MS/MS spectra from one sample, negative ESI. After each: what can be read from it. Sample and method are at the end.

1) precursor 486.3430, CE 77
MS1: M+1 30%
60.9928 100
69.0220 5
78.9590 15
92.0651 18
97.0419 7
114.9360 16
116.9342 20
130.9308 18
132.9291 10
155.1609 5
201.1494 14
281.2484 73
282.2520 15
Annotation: Tentative formulas, best first: C26H48NO7- (score 0.84, explains 43%). Assuming C26H48NO7-: fragments: 281.2484 C18H33O2-, 201.1494 C11H21O3-, 60.9928 CHO3-. RT = 4.3 min

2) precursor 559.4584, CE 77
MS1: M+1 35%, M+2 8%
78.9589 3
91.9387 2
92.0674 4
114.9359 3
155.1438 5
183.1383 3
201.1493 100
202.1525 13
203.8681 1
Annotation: Tentative formulas, best first: C32H63O7- (score 0.24, explains 54%). RT = 4.3 min

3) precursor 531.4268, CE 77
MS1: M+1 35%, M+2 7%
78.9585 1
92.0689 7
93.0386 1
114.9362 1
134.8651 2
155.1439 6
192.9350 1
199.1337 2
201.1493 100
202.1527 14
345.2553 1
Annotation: Tentative formulas, best first: C30H59O7- (score 0.31, explains 52%); C31H55N4O3- (score 0.14, explains 52%). RT = 4.3 min

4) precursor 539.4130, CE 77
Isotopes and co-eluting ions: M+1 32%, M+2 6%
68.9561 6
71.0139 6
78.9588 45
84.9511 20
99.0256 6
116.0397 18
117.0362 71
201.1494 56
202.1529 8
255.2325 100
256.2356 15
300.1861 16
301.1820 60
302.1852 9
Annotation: Tentative formulas, best first: C26H60N4O3PS- (score 0.26, explains 65%). RT = 4.3 min

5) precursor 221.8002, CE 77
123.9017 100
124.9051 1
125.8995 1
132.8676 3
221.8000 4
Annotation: Reads as inorganic or metal-containing ion. RT = 4.3 min

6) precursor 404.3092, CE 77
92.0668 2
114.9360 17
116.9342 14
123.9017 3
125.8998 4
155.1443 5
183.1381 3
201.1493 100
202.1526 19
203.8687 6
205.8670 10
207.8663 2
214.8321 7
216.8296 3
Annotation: Composition C22H43O6-; not identified further. The selected precursor is its M+1 isotope peak. The spectrum may be mixed. RT = 4.3 min

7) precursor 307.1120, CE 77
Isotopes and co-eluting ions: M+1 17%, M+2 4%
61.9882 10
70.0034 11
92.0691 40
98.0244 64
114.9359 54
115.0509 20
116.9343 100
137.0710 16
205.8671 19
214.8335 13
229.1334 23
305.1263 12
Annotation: Best ion formula, uncertain: C15H19N2O3S-. This spectrum alone may not be enough to confirm it. Some main peaks are unassigned, so the spectrum may be mixed. RT = 4.3 min

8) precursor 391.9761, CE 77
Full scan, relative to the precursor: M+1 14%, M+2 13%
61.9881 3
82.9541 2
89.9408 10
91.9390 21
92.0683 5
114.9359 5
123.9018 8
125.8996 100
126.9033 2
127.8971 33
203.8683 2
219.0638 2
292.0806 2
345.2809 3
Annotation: Reads as inorganic or metal-containing ion. RT = 4.3 min

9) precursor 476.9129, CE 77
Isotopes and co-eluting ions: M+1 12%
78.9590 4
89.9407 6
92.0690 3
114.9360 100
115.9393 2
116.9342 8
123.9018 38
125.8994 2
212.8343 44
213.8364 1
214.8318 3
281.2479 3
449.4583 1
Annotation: Reads as inorganic or metal-containing ion. RT = 4.3 min

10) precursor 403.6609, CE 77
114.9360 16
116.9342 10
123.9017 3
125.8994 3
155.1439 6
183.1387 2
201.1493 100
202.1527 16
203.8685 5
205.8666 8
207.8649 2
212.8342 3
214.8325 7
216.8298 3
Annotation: Reads as inorganic or metal-containing ion. This scan alone may not settle the call. The spectrum may be mixed. RT = 4.3 min

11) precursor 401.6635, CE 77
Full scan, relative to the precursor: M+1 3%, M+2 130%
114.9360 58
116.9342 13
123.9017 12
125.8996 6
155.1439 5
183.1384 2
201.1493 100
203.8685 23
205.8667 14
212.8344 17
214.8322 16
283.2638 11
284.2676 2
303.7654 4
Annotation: Reads as inorganic or metal-containing ion. This scan alone may not settle the call. RT = 4.3 min

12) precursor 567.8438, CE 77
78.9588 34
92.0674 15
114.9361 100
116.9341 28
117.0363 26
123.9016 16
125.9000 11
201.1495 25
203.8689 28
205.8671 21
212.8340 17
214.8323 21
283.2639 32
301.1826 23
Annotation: Reads as inorganic or metal-containing ion. The spectrum may be mixed. RT = 4.4 min

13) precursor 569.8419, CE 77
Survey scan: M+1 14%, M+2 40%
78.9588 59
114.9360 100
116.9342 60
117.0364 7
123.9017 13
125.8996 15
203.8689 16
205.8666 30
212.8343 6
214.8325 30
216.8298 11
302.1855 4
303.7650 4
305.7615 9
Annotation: Reads as inorganic or metal-containing ion. RT = 4.4 min

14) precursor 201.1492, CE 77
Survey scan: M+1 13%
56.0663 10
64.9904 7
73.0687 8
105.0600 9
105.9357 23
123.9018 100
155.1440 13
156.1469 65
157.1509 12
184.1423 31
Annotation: Best ion formula, uncertain: C11H21O3-. Some main peaks are unassigned, so the spectrum may be mixed. RT = 4.4 min

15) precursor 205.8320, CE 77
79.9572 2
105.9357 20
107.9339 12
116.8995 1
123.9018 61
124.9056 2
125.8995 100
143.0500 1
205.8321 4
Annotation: Reads as inorganic or metal-containing ion. RT = 4.4 min

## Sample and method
MS platform: Thermo Q Exactive Orbitrap
Method: MS/MS negative mode
Run type: pooled QC
This injection: chromatography: HILIC; SeQuant ZIC-pHILIC (150 x 4.2 mm, 5 um); material: Cultured cells
Dataset: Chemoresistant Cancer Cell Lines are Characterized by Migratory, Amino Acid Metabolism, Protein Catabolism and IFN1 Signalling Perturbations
